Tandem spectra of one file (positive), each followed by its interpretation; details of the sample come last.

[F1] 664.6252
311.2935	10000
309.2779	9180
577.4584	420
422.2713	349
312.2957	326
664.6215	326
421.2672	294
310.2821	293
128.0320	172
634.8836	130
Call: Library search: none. Formula candidates: C42H82NO4+ 0.67. If C42H82NO4+: assigned ions: 311.2935 C20H39O2+, 309.2779 C20H37O2+. Eluted at 12.4 min.

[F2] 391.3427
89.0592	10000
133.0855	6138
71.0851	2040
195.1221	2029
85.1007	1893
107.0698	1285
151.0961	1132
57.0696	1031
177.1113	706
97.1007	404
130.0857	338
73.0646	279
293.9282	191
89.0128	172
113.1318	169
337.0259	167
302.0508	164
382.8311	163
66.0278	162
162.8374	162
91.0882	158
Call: Tentatively 2-[2-[2-(2-tetradecoxyethoxy)ethoxy]ethoxy]ethanol, CCCCCCCCCCCCCCOCCOCCOCCOCCO or a related isomer (C22H46O5, [M+H]+). Likely class: Organooxygen compounds. Confidence 0.64. Eluted at 10.7 min.
Peak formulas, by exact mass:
- 57.0696 = C4H9+
- 71.0851 = C5H11+
- 85.1007 = C6H13+
- 97.1007 = C7H13+
- 107.0698 = C4H11O3+
- 151.0961 = C6H15O4+
- 195.1221 = C8H19O5+
Candidates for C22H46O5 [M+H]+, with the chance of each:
- 2-[2-[2-(2-tetradecoxyethoxy)ethoxy]ethoxy]ethanol, CCCCCCCCCCCCCCOCCOCCOCCOCCO 64%
- other 36%

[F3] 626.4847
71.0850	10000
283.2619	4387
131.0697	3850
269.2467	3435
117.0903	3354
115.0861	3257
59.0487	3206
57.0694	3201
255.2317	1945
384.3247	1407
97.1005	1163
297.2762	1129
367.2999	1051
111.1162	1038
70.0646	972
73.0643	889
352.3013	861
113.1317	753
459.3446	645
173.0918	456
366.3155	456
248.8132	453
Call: C32H68NO10+; most likely C32H64O10 as [M+NH4]+. No structure assigned. Confidence 0.84. Eluted at 11.0 min.
Peak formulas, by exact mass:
- 57.0694 = C4H9+
- 59.0487 = C3H7O+
- 71.0850 = C5H11+
- 73.0643 = C4H9O+
- 97.1005 = C7H13+
- 111.1162 = C8H15+
- 113.1317 = C8H17+
- 117.0903 = C6H13O2+
- 131.0697 = C6H11O3+
- 255.2317 = C16H31O2+
- 269.2467 = C17H33O2+
- 283.2619 = C18H35O2+

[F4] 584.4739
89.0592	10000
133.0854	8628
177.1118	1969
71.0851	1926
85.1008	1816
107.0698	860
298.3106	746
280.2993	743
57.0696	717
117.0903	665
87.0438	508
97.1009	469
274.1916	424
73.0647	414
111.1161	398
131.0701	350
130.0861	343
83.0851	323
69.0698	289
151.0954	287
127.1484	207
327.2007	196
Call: Tentatively CCCCCCCCCCCCCCOCCOCCOCCOCCOCCOCCOCCOCCO or a related isomer (C30H62O9, [M+NH4]+). Likely class: Organooxygen compounds. Confidence 0.53. Eluted at 11.9 min.
Peak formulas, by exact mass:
- 57.0696 = C4H9+
- 71.0851 = C5H11+
- 73.0647 = C4H9O+
- 85.1008 = C6H13+
- 87.0438 = C4H7O2+
- 89.0592 = C4H9O2+
- 97.1009 = C7H13+
- 107.0698 = C4H11O3+
- 117.0903 = C6H13O2+
- 133.0854 = C6H13O3+
- 177.1118 = C8H17O4+
- 280.2993 = C19H38N+
Candidates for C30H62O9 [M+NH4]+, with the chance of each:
- CCCCCCCCCCCCCCOCCOCCOCCOCCOCCOCCOCCOCCO 35%
- other 65%

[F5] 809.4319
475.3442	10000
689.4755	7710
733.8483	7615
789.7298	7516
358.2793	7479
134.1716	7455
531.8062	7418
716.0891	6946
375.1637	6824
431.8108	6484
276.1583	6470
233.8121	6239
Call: Best ion formula, uncertain: C46H67O8P2+. Another ion of the same compound would help confirm this. Eluted at 11.6 min.

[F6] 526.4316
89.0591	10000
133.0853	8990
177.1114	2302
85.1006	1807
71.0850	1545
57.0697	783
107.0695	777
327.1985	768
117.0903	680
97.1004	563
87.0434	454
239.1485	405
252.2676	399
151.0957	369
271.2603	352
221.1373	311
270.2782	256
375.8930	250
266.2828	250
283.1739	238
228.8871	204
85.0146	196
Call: Tentatively CCCCCCCCCCCCCOCCOCCOCCOCCOCCOCCOCCO or a related isomer (C27H56O8, [M+NH4]+). Likely class: Organooxygen compounds. Confidence 0.68. Eluted at 11.4 min.
Peak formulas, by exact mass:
- 57.0697 = C4H9+
- 71.0850 = C5H11+
- 85.1006 = C6H13+
- 87.0434 = C4H7O2+
- 97.1004 = C7H13+
- 107.0695 = C4H11O3+
- 117.0903 = C6H13O2+
- 239.1485 = C10H23O6+
Candidates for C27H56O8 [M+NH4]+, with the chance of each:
- CCCCCCCCCCCCCOCCOCCOCCOCCOCCOCCOCCO 68%
- CC(C)CCCCCCCCCCOCCOCCOCCOCCOCCOCCOCCO 4%
- other 28%

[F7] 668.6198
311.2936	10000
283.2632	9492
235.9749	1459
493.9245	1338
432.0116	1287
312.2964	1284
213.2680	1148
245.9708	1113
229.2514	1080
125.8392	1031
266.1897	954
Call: The ion is C41H82NO5+. Eluted at 12.6 min.

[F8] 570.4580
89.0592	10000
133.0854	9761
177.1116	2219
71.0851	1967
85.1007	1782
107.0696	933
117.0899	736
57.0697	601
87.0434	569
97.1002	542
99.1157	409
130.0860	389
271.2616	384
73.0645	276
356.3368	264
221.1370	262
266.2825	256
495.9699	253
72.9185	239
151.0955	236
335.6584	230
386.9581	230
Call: Tentatively CCCCCCCCCCCCCOCCOCCOCCOCCOCCOCCOCCOCCO or a related isomer (C29H60O9, [M+NH4]+). Likely class: Organooxygen compounds. Confidence 0.52. Eluted at 11.5 min.
Peak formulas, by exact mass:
- 57.0697 = C4H9+
- 71.0851 = C5H11+
- 85.1007 = C6H13+
- 87.0434 = C4H7O2+
- 89.0592 = C4H9O2+
- 97.1002 = C7H13+
- 99.1157 = C7H15+
- 107.0696 = C4H11O3+
- 117.0899 = C6H13O2+
- 133.0854 = C6H13O3+
- 177.1116 = C8H17O4+
Candidates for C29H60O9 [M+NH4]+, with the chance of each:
- CCCCCCCCCCCCCOCCOCCOCCOCCOCCOCCOCCOCCO 32%
- CC(C)CCCCCCCCCCOCCOCCOCCOCCOCCOCCOCCOCCO 10%
- other 58%

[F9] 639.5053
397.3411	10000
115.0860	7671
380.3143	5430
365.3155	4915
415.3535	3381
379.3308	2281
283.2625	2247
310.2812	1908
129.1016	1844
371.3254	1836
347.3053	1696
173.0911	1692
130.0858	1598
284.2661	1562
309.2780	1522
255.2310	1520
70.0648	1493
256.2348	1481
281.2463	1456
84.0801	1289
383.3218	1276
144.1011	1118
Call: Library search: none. Formula: undetermined. Small ions: 173.0911 C7H13N2O3+, 144.1011 C7H14NO2+, 130.0858 C6H12NO2+, 129.1016 C6H13N2O+, 115.0860 C5H11N2O+, 84.0801 C5H10N+, 70.0648 C4H8N+. Eluted at 10.9 min.

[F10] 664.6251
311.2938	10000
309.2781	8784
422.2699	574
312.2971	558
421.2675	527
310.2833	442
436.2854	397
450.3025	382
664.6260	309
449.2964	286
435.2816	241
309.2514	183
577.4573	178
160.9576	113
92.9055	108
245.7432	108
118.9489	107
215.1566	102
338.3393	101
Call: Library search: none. Formula candidates: C42H82NO4+ 0.82. If C42H82NO4+: fragments: 311.2938 C20H39O2+, 309.2781 C20H37O2+. Eluted at 12.4 min.

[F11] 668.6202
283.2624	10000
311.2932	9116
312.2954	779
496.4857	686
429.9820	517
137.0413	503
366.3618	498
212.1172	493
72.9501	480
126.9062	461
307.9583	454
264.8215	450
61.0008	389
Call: The ion is C41H82NO5+. A better scan would help confirm this. Confidence 0.94. Eluted at 12.5 min.
Peak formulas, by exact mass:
- 283.2624 = C18H35O2+
- 311.2932 = C20H39O2+

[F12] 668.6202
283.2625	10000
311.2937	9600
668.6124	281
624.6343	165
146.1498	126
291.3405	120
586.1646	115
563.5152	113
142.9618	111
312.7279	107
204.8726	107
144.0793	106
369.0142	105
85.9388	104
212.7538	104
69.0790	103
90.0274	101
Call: Best ion formula, uncertain: C41H82NO5+. Eluted at 12.3 min.
Peak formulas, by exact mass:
- 283.2625 = C18H35O2+
- 311.2937 = C20H39O2+
- 668.6124 = precursor

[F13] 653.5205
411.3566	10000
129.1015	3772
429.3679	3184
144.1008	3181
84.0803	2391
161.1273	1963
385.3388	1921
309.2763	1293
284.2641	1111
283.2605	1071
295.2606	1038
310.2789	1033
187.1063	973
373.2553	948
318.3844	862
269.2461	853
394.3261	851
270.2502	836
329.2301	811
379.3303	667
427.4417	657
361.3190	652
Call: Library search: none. Formula: undetermined. Small ions: 129.1015 C6H13N2O+, 84.0803 C5H10N+. Eluted at 11.1 min.

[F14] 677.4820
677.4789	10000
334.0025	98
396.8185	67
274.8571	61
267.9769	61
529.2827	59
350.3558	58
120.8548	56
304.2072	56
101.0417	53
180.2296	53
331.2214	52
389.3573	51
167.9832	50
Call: The ion is C34H70NaO11+. Another ion of the same compound would help confirm this. Eluted at 12.1 min.

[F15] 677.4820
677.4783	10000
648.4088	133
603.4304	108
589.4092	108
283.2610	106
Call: The ion is C34H70NaO11+. Another ion of the same compound would help confirm this. Eluted at 12.1 min.

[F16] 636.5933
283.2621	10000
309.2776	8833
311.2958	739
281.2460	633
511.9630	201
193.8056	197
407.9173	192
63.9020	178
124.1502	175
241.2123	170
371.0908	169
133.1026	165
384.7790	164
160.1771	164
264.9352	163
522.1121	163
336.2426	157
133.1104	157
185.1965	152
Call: C40H78NO4+; most likely C40H78NO4 as [M]+. No structure assigned. Likely class: Fatty Acyls. Confidence 0.84. Eluted at 11.6 min.
Peak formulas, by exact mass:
- 281.2460 = C18H33O2+
- 283.2621 = C18H35O2+
- 309.2776 = C20H37O2+
Candidates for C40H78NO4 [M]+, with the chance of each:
- CCCCCCCCC=CCCCCCCCC(=O)OCC[N+](C)(C)CCOC(=O)CCCCCCCCCCCCCCC (in silico) 21%
- other 79%

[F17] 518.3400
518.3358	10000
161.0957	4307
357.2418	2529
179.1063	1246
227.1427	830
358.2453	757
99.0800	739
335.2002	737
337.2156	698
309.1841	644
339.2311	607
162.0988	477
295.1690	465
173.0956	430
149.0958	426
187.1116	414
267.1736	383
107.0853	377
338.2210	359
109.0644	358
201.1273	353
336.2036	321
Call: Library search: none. Formula: undetermined. Small ions: 149.0958 C10H13O+, 109.0644 C7H9O+, 107.0853 C8H11+, 99.0800 C6H11O+. Eluted at 12.2 min.

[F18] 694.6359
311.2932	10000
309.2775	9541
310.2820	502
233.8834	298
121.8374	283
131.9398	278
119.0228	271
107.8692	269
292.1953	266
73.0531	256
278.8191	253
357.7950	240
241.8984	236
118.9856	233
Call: Best ion formula, uncertain: C43H84NO5+. Confidence 0.59. Eluted at 12.4 min.
Peak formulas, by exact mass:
- 309.2775 = C20H37O2+
- 311.2932 = C20H39O2+
Candidates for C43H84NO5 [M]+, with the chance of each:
- CCCCCCCCC=CCCCCCCCC(=O)OCC[N+](C)(CCO)CCOC(=O)CCCCCCCCCCCCCCCCC 48%
- other 52%

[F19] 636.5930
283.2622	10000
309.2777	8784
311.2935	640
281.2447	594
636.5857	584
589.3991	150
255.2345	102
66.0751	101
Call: C40H78NO4+; most likely C40H78NO4 as [M]+. No structure assigned. Likely class: Fatty Acyls. Confidence 0.86. Eluted at 11.8 min.
Peak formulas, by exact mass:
- 283.2622 = C18H35O2+
- 309.2777 = C20H37O2+
- 311.2935 = C20H39O2+
- 636.5857 = precursor
Candidates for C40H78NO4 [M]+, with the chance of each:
- CCCCCCCCC=CCCCCCCCC(=O)OCC[N+](C)(C)CCOC(=O)CCCCCCCCCCCCCCC (in silico) 21%
- other 79%

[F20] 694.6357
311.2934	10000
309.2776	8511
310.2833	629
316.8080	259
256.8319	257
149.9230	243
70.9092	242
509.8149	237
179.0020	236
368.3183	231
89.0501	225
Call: Best ion formula, uncertain: C43H84NO5+. Confidence 0.59. Eluted at 12.3 min.
Peak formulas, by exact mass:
- 309.2776 = C20H37O2+
- 311.2934 = C20H39O2+
Candidates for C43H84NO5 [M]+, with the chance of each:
- CCCCCCCCC=CCCCCCCCC(=O)OCC[N+](C)(CCO)CCOC(=O)CCCCCCCCCCCCCCCCC 48%
- other 52%

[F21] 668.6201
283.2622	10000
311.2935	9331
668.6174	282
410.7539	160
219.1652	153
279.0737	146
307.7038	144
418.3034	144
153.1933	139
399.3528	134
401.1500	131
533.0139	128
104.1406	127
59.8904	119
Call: Best ion formula, uncertain: C41H82NO5+. Confidence 0.79. Eluted at 12.2 min.
Peak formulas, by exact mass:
- 283.2622 = C18H35O2+
- 311.2935 = C20H39O2+
- 668.6174 = precursor

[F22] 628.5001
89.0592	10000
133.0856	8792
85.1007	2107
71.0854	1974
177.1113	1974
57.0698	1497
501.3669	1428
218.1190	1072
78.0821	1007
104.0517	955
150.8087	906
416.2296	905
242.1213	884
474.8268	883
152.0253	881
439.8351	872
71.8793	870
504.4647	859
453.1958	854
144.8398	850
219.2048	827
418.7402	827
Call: C32H70NO10+; most likely C32H66O10 as [M+NH4]+. No structure assigned. Likely class: Organooxygen compounds. Confidence 0.75. Eluted at 12.0 min.
Peak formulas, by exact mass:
- 57.0698 = C4H9+
- 71.0854 = C5H11+
- 85.1007 = C6H13+
- 89.0592 = C4H9O2+
- 133.0856 = C6H13O3+
- 177.1113 = C8H17O4+
Candidates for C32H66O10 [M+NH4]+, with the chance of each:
- CCCCCCCCCCCCCCOCCOCCOCCOCCOCCOCCOCCOCCOCCO 38%
- CCCCCCCCOCCOCCOCCOCCOCCOCCOCCOCCOCCOCCCCCC 11%
- other 51%

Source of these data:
Source given for the study: environmental samples
MS platform: LTQ Orbitrap Elite
Material: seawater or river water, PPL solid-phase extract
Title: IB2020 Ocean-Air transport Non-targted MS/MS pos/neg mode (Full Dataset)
